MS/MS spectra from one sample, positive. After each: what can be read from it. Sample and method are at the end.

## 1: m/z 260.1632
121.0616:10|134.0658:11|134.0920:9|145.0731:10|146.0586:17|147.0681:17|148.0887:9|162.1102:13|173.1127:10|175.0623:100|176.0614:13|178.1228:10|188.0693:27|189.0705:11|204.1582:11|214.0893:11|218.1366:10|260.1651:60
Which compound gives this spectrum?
Best ion formula, uncertain: C16H22NO2+. Retention 13.0 min.
Peak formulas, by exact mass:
- m/z 260.1651 precursor
- m/z 188.0693 C11H10NO2+
- m/z 178.1228 C11H16NO+
- m/z 175.0623 C10H9NO2+•
- m/z 147.0681 C9H9NO+•
Structure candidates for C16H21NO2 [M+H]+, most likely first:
- 2-heptyl-3-hydroxy-4(1H)-Quinolone, CCCCCCCc1nc2ccccc2c(O)c1O, p=19%
- other, p=81%

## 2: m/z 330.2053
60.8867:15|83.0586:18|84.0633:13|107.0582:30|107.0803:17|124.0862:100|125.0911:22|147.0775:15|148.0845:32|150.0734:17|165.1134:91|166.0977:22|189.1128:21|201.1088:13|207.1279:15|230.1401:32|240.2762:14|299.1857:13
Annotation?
Small ions: 124.0862 C6H10N3+, 107.0803 C3H11N2O2+. Retention 13.2 min.

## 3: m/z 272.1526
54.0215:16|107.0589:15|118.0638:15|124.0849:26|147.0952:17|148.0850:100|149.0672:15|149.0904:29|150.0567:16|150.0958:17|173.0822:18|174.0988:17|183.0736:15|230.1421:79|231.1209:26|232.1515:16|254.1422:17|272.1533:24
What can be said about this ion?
Precursor loses H2O to 254.1422, C2H2O to 230.1421. Retention 13.2 min.

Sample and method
Acquired on: maXis
Study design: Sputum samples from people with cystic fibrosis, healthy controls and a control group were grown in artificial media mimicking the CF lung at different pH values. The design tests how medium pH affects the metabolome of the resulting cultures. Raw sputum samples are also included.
Run type: blank
Data set: WinCF pH Experiments
